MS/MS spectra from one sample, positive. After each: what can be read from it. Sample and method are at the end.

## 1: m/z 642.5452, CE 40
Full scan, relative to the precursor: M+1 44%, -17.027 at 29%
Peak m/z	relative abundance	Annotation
385.2730	100	C25H37O3+
91.0542	26	C7H7+
67.0543	20	C5H7+
79.0542	18	C6H7+
93.0699	18	C7H9+
81.0699	14	C6H9+
105.0699	14	C8H9+
95.0856	12	C7H11+
131.0856	11	C10H11+
240.2684	11	C16H34N+
119.0856	10	C9H11+
117.0698	9	C9H9+
107.0856	7	C8H11+
145.1012	7	C11H13+
129.0699	6	C10H9+
293.2258	5	C22H29+
129.0544	5	C6H9O3+
95.0492	5	C6H7O+
143.0856	5	C11H11+
69.0700	5	C5H9+
147.1168	5	C11H15+
159.1168	5	C12H15+
ID: Best ion formula, uncertain: C41H72NO4+. It comes off at 12.8 min.

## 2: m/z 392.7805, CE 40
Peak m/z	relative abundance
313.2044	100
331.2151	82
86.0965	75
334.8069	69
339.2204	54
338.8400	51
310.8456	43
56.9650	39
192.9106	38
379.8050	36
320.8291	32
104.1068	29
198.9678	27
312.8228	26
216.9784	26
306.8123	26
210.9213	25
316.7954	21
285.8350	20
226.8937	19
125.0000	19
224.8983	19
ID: Likely multiply charged ion. This ion alone may not settle the call. Estimated probability 0.90. The spectrum may be mixed. It comes off at 12.8 min.

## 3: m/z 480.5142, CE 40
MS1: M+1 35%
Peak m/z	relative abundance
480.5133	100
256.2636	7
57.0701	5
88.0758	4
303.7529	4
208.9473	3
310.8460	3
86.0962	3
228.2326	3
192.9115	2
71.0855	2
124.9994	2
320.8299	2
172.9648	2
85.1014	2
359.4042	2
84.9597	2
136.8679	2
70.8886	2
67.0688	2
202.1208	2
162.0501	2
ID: Best ion formula, uncertain: C32H66NO+. It comes off at 12.7 min.

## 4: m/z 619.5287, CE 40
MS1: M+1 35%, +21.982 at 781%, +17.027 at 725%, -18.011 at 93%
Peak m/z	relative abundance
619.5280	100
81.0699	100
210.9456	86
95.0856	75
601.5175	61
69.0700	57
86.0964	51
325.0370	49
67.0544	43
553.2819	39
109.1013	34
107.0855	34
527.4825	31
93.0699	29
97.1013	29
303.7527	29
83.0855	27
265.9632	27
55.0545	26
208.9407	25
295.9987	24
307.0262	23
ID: Precursor loses H2O to 601.5175. Low-mass fragments fit 109.1013 C8H13+, 107.0855 C8H11+, 97.1013 C7H13+, 95.0856 C7H11+, 93.0699 C7H9+, 86.0964 C5H12N+, 83.0855 C6H11+, 81.0699 C6H9+, 69.0700 C5H9+, 67.0544 C5H7+, 55.0545 C4H7+. It comes off at 12.7 min.

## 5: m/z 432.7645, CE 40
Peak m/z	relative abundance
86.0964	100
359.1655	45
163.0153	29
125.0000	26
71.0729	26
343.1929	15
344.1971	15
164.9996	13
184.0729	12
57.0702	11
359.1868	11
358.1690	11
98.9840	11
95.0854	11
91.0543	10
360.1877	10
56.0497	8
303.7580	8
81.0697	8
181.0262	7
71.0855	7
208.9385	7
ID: Likely multiply charged ion. This ion alone may not settle the call. Estimated probability 0.90. The spectrum may be mixed. It comes off at 12.8 min.

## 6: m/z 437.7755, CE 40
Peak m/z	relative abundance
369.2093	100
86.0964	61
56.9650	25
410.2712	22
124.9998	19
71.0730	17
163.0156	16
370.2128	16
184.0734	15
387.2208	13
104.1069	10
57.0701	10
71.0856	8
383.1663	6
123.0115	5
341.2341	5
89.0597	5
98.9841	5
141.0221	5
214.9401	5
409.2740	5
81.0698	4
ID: Likely multiply charged ion. This ion alone may not settle the call. Estimated probability 0.90. The spectrum may be mixed. It comes off at 12.7 min.

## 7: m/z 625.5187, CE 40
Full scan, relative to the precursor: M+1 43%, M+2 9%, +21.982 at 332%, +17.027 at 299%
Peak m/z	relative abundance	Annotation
625.5173	100	precursor
385.2729	38	C25H37O3+
313.2724	29	C19H37O3+
93.0700	28	C7H9+
67.0544	28	C5H7+
91.0543	28	C7H7+
293.2259	23	C22H29+
145.1010	23	C11H13+
95.0855	22	C7H11+
105.0699	22	C8H9+
81.0699	21	C6H9+
119.0855	21	C9H11+
131.0856	19	C10H11+
117.0697	19	C9H9+
159.1168	18	C12H15+
185.1323	18	C14H17+
129.0547	17	C6H9O3+
208.9456	17
121.1011	16	C9H13+
133.1011	16	C10H13+
157.1012	16	C12H13+
173.1322	15	C13H17+
ID: Best ion formula, uncertain: C41H69O4+. Estimated probability 0.80. It comes off at 12.7 min.

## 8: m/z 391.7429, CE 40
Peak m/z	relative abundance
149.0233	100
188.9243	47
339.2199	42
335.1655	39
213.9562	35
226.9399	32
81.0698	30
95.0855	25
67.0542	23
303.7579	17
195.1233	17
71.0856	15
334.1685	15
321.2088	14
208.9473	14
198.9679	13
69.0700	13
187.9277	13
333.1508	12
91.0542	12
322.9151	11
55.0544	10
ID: Likely multiply charged ion. This ion alone may not settle the call. Estimated probability 0.90. The spectrum may be mixed. It comes off at 12.7 min.

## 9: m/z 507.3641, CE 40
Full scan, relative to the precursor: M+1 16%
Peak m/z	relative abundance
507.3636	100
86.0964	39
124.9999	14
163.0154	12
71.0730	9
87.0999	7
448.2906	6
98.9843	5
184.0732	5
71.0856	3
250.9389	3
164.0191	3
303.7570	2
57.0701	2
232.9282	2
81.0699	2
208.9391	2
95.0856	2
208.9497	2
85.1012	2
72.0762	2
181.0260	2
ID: The ion is C26H53NO6P+. Likely class: Glycerophospholipids. The selected precursor is its M+1 isotope peak. Estimated probability 0.95. It comes off at 12.7 min.

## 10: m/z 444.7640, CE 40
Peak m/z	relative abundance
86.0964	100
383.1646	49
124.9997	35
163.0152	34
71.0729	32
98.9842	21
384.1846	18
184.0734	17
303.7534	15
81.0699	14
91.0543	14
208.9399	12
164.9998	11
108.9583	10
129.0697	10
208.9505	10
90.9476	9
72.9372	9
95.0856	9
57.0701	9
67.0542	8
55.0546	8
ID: Likely multiply charged ion. This ion alone may not settle the call. Estimated probability 0.90. The spectrum may be mixed. It comes off at 12.8 min.

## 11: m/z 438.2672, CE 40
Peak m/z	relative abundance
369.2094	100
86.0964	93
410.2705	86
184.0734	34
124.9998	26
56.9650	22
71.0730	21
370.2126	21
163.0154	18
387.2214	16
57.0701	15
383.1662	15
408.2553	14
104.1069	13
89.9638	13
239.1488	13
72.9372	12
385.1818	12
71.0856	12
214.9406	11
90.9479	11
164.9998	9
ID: Low-mass fragments fit 104.1069 C5H14NO+, 86.0964 C5H12N+, 71.0856 C5H11+, 57.0701 C4H9+. Formula candidates: C24H40NO4S+ (score 0.31, explains 63%). The spectrum may be mixed. It comes off at 12.8 min.

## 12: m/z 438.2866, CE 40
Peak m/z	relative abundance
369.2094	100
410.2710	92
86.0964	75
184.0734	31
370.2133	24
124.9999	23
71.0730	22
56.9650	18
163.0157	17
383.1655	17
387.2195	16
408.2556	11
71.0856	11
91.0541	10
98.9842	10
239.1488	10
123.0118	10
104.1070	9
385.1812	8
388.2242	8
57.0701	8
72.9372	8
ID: Low-mass fragments fit 104.1070 C5H14NO+, 91.0541 C7H7+, 86.0964 C5H12N+, 71.0856 C5H11+, 57.0701 C4H9+. The spectrum may be mixed. It comes off at 12.8 min.

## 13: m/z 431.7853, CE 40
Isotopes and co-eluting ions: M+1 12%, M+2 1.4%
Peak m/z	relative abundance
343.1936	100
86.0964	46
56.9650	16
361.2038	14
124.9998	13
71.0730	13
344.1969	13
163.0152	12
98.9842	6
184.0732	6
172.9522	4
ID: Likely multiply charged ion. This ion alone may not settle the call. Estimated probability 0.90. It comes off at 12.7 min.

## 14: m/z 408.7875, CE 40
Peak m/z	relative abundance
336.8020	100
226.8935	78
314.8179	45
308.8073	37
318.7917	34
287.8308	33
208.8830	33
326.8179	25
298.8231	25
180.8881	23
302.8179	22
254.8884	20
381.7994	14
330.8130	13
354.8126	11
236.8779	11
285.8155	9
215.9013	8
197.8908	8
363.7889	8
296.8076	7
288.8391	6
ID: Likely inorganic or metal-containing ion. Estimated probability 0.80. The spectrum may be mixed. It comes off at 12.8 min.

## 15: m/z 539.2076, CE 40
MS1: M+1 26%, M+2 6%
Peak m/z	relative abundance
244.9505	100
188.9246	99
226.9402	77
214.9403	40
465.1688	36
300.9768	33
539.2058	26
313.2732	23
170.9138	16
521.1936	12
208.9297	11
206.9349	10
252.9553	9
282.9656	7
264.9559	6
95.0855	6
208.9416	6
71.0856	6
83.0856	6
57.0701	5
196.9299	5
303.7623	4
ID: Low-mass fragments fit 95.0855 C7H11+, 83.0856 C6H11+, 71.0856 C5H11+, 57.0701 C4H9+. It comes off at 12.8 min.

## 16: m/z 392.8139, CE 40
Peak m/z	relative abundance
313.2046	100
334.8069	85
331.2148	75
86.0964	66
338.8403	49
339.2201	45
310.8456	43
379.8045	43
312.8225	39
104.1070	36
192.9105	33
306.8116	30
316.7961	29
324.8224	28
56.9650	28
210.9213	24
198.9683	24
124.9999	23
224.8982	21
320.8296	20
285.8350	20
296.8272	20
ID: Likely inorganic or metal-containing ion. Estimated probability 0.65. The spectrum may be mixed. It comes off at 12.8 min.

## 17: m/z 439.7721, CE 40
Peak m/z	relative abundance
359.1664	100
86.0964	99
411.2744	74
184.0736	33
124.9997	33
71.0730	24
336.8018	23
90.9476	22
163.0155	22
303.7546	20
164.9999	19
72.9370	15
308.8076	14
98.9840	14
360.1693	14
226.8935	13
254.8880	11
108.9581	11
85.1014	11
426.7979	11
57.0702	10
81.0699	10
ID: Likely multiply charged ion. This ion alone may not settle the call. Estimated probability 0.90. The spectrum may be mixed. It comes off at 12.8 min.

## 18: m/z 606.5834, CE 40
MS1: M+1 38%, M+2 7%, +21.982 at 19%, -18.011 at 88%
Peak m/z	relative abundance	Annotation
262.2526	100	C18H32N+
82.0652	13	C5H8N+
280.2628	12	C18H34NO+
250.2533	9	C17H32N+
588.5700	8	C39H74NO2+ (H2O lost)
67.0542	5	C5H7+
81.0699	4	C6H9+
570.5593	4	C39H72NO+ (2 H2O lost)
ID: Tentatively the lipid Cer 39:2;O2 (C39H75NO3, [M+H]+). Estimated probability 0.59. It comes off at 12.8 min.

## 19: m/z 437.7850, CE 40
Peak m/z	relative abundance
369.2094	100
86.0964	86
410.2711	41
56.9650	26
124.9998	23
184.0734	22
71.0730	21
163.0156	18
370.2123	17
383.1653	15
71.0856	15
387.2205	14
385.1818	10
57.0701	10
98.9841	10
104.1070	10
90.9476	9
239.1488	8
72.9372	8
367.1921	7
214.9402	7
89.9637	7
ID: Likely multiply charged ion. This ion alone may not settle the call. Estimated probability 0.90. The spectrum may be mixed. It comes off at 12.8 min.

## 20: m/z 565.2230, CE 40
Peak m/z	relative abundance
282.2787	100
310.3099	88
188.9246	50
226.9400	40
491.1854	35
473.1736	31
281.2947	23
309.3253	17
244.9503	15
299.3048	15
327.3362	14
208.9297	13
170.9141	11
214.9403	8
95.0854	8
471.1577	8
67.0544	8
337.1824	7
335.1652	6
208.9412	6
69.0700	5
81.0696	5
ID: Low-mass fragments fit 95.0854 C7H11+, 81.0696 C6H9+, 69.0700 C5H9+, 67.0544 C5H7+. The spectrum may be mixed. It comes off at 12.8 min.

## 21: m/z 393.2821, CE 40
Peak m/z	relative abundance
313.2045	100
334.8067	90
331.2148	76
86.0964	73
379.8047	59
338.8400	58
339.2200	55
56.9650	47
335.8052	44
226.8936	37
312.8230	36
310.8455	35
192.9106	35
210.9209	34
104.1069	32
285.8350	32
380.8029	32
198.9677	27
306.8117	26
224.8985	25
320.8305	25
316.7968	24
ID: Low-mass fragments fit 104.1069 C5H14NO+, 86.0964 C5H12N+. The spectrum may be mixed. It comes off at 12.8 min.

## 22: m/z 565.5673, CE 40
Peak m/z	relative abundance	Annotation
310.3098	100	C20H40NO+
282.2787	90	C18H36NO+
188.9247	76
226.9402	51
491.1849	38
473.1754	34
309.3258	27	C20H41N2+
327.3362	25	C20H43N2O+
281.2944	24	C18H37N2+
299.3048	22	C18H39N2O+
244.9503	20
565.5640	16	precursor
170.9139	15
208.9295	11
206.9344	10
355.1916	10
492.1880	9
337.1817	9
86.0965	9	C5H12N+
303.7472	8
335.1661	8
208.9455	7
ID: Best ion formula, uncertain: C36H73N2O2+. Estimated probability 0.59. The spectrum may be mixed. It comes off at 12.8 min.
Candidates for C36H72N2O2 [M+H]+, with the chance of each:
- N-[2-(hexadecanoylamino)ethyl]octadecanamide, CCCCCCCCCCCCCCCCCC(=O)NCCNC(=O)CCCCCCCCCCCCCCC 0.23
- N-[4-(hexadecanoylamino)butyl]hexadecanamide, CCCCCCCCCCCCCCCC(=O)NCCCCNC(=O)CCCCCCCCCCCCCCC 0.05
- not listed 0.72

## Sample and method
Organism or sample type: Homo sapiens
Acquired on: Thermo Q Exactive HF-X Orbitrap
Method: reversed phase C18, positive mode
Material: monocytes (cultured cells)
Treatment: beta-glucan
Sample metadata: chromatography: Reversed phase; ACQUITY UPLC BEH C18 (100 x 2.1mm,1.7um); sample source: Cultured cells
Title: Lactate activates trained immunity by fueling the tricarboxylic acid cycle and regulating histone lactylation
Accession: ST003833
